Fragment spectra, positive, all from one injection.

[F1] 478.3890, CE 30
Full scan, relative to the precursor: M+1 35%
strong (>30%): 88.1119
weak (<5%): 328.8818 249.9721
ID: Best ion formula, uncertain: C29H52NO4+. Retention time: 1262 s.
Peaks:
88.1119 C5H14N+

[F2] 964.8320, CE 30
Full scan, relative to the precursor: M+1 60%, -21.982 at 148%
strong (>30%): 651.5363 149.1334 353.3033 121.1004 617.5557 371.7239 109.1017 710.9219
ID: The ion is C62H110NO6+. Retention time: 1262 s.

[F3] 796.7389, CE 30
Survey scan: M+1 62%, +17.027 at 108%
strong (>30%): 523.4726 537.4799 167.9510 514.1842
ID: The ion is C49H98NO6+. Retention time: 1263 s.

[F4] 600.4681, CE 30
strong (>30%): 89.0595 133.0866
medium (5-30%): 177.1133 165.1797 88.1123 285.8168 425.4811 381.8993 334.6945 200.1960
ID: The ion is C30H66NO10+. Class: Organooxygen compounds. This scan alone may not settle the call. Retention time: 1263 s.
Peaks:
133.0866 C6H13O3+
89.0595 C4H9O2+

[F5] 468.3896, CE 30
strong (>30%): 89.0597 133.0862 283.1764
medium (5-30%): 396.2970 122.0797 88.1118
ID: Best ion formula, uncertain: C24H54NO7+. Class: Organooxygen compounds. Retention time: 1263 s.

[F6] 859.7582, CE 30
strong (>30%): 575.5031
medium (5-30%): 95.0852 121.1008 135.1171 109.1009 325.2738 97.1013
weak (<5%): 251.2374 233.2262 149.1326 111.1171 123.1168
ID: Best ion formula, uncertain: C54H100NO6+. Retention time: 1263 s.

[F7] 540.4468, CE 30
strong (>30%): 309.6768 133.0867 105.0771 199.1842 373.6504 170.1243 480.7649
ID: Best ion formula, uncertain: C28H62NO8+. This scan alone may not settle the call. Much of the strong signal is not assigned to this ion. Retention time: 1263 s.

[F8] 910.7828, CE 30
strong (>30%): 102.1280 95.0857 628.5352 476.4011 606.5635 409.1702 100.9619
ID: Best ion formula, uncertain: C58H104NO6+. This scan alone may not settle the call. Retention time: 1263 s.
Peaks:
476.4011 C34H52O+•
95.0857 C7H11+

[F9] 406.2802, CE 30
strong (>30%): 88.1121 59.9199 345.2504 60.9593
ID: Best ion formula, uncertain: C20H40NO7+. This scan alone may not settle the call. Retention time: 1263 s.
Peaks:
88.1121 C5H14N+

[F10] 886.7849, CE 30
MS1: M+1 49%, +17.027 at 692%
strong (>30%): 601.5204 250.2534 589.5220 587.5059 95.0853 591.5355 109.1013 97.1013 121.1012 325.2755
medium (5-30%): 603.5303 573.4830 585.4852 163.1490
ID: The ion is C56H104NO6+. Retention time: 1264 s.

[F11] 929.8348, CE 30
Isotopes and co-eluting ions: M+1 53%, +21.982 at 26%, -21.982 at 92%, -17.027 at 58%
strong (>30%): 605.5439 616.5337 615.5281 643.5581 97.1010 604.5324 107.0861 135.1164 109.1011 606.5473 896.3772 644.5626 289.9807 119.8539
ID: The ion is C59H110NO6+. The selected precursor is its M+1 isotope peak. Retention time: 1264 s.

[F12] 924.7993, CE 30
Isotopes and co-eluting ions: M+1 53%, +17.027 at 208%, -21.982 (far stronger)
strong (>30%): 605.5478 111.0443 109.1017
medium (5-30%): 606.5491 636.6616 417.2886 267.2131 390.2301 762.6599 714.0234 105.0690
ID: Best ion formula, uncertain: C59H106NO6+. Retention time: 1264 s.
Peaks:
762.6599 C47H88NO6+
605.5478 C39H73O4+
111.0443 C6H7O2+
109.1017 C8H13+
105.0690 C8H9+

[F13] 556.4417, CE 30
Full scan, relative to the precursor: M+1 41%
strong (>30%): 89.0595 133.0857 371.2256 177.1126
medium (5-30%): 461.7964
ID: Likely Octaethylene glycol monododecyl ether, CCCCCCCCCCCCOCCOCCOCCOCCOCCOCCOCCOCCO or a close isomer (C28H58O9, [M+NH4]+). Class: Organooxygen compounds. Retention time: 1264 s.
Peaks:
177.1126 C8H17O4+
133.0857 C6H13O3+
89.0595 C4H9O2+
Structure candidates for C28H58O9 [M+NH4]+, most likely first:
Octaethylene glycol monododecyl ether, CCCCCCCCCCCCOCCOCCOCCOCCOCCOCCOCCOCCO 75%
not listed 25%

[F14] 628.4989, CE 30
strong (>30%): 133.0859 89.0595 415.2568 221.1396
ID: Best ion formula, uncertain: C32H70NO10+. Class: Organooxygen compounds. Retention time: 1264 s.
Peaks:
221.1396 C13H19NO2+•
133.0859 C6H13O3+
89.0595 C4H9O2+

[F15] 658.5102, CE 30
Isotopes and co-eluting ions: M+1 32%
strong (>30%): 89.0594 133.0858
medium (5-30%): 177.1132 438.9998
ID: Likely formula C33H68O11 ([M+NH4]+, ion C33H72NO11+). Class: Organooxygen compounds. Retention time: 1265 s.
Peaks:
133.0858 C6H13O3+
89.0594 C4H9O2+
Structure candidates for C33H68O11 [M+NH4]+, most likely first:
C13-Alcohol-10-ethoxylate, CCCCCCCCCCCCCOCCOCCOCCOCCOCCOCCOCCOCCOCCOCCO 22%
not listed 78%

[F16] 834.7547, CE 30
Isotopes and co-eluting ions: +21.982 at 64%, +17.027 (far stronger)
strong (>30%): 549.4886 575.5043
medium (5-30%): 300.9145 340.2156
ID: The ion is C52H100NO6+. Retention time: 1265 s.

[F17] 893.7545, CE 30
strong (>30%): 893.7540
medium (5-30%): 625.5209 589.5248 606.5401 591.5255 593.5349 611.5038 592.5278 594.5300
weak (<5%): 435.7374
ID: The ion is C56H102NaO6+. This scan alone may not settle the call. The spectrum may be mixed. Retention time: 1266 s.

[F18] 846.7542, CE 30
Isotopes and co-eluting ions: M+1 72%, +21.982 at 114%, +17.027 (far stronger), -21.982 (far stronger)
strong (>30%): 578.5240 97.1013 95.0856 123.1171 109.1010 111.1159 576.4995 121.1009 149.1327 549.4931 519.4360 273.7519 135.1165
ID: Best ion formula, uncertain: C53H100NO6+. Retention time: 1266 s.
Peaks:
149.1327 C11H17+
135.1165 C10H15+
123.1171 C9H15+
121.1009 C9H13+
111.1159 C8H15+
109.1010 C8H13+
97.1013 C7H13+
95.0856 C7H11+

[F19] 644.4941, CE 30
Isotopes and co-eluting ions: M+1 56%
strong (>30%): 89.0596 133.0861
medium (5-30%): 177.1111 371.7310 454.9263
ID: [M+NH4]+ of C32H66O11; a weak lead is CCCCCCCCCCCCOCCOCCOCCOCCOCCOCCOCCOCCOCCOCCO or something close to it. Class: Organooxygen compounds. Retention time: 1266 s.
Peaks:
177.1111 C8H17O4+
133.0861 C6H13O3+
89.0596 C4H9O2+
Structure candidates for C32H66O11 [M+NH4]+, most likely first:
CCCCCCCCCCCCOCCOCCOCCOCCOCCOCCOCCOCCOCCOCCO 52%
CCCCCCOCCOCCOCCOCCOCCOCCOCCOCCOCCOCCOCCCCCC 9%
not listed 39%

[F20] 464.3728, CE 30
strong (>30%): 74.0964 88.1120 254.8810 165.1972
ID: Best ion formula, uncertain: C28H50NO4+. Retention time: 1266 s.
Peaks:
88.1120 C5H14N+
74.0964 C4H12N+

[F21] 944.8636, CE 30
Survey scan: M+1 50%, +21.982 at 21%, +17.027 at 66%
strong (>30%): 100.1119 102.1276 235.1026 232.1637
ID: Best ion formula, uncertain: C60H114NO6+. Class: Glycerolipids. Retention time: 1267 s.

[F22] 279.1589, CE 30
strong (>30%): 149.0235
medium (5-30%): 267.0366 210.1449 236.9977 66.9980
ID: Likely formula C16H22O4 ([M+H]+, ion C16H23O4+). Class: Benzene and substituted derivatives. Retention time: 1267 s.
Peaks:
149.0235 C8H5O3+
Structure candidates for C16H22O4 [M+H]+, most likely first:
Diisobutyl phthalate, CC(C)COC(=O)c1ccccc1C(=O)OCC(C)C 26%
Dibutyl phthalate, CCCCOC(=O)c1ccccc1C(=O)OCCCC 4%
Octyl hydrogen phthalate, CCCCCCCCOC(=O)c1ccccc1C(=O)O 3%
not listed 67%

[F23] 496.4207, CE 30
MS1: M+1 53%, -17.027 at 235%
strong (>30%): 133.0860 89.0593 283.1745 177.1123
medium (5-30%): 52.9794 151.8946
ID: Likely formula C26H54O7 ([M+NH4]+, ion C26H58NO7+). Retention time: 1267 s.
Peaks:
283.1745 C12H27O7+
Structure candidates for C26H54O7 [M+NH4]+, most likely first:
3,6,9,12,15,18-Hexaoxadotriacontan-1-ol, CCCCCCCCCCCCCCOCCOCCOCCOCCOCCOCCO 30%
CCCCCCCCCCCCC(C)OCCOCCOCCOCCOCCOCCO (in silico) 7%
not listed 63%

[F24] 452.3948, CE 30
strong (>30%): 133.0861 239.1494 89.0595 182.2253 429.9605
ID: Likely formula C24H50O6 ([M+NH4]+, ion C24H54NO6+). Retention time: 1267 s.
Peaks:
239.1494 C10H23O6+
Structure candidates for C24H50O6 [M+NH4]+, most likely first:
CCCCCCCCCCCCCCOCCOCCOCCOCCOCCO 26%
not listed 74%

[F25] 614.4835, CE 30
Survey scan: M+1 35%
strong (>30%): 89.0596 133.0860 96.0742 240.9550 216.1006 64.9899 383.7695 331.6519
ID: Best ion formula, uncertain: C31H68NO10+. Retention time: 1267 s.
Peaks:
216.1006 C13H14NO2+
133.0860 C6H13O3+
89.0596 C4H9O2+

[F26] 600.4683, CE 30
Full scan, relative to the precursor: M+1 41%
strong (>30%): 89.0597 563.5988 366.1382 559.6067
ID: [M+NH4]+ of C30H62O10; a weak lead is Polidocanol, CCCCCCCCCCCCOCCOCCOCCOCCOCCOCCOCCOCCOCCO or something close to it. Much of the strong signal is not assigned to this ion. Retention time: 1267 s.

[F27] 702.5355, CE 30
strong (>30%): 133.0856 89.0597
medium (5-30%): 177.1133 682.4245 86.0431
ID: Likely formula C35H72O12 ([M+NH4]+, ion C35H76NO12+). Retention time: 1267 s.
Peaks:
133.0856 C6H13O3+
89.0597 C4H9O2+

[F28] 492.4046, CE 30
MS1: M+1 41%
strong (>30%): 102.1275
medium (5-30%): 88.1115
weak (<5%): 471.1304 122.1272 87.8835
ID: Best ion formula, uncertain: C30H54NO4+. Retention time: 1268 s.
Peaks:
102.1275 C6H16N+
88.1115 C5H14N+

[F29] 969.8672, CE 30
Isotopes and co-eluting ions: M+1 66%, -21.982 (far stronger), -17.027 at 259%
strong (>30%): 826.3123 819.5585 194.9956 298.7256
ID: Best ion formula, uncertain: C62H114NO6+. The selected precursor is its M+1 isotope peak. Retention time: 1269 s.

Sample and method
Species: Caenorhabditis elegans
Instrument: Thermo Orbitrap ID-X Tribrid
Method: positive mode lipidomics, C18
Medium: NGM plates with OP50, 51 mM NaCl
Time: day 1 adult
Material: whole worms (day 1 adults)
Genotype: wild type
Sample: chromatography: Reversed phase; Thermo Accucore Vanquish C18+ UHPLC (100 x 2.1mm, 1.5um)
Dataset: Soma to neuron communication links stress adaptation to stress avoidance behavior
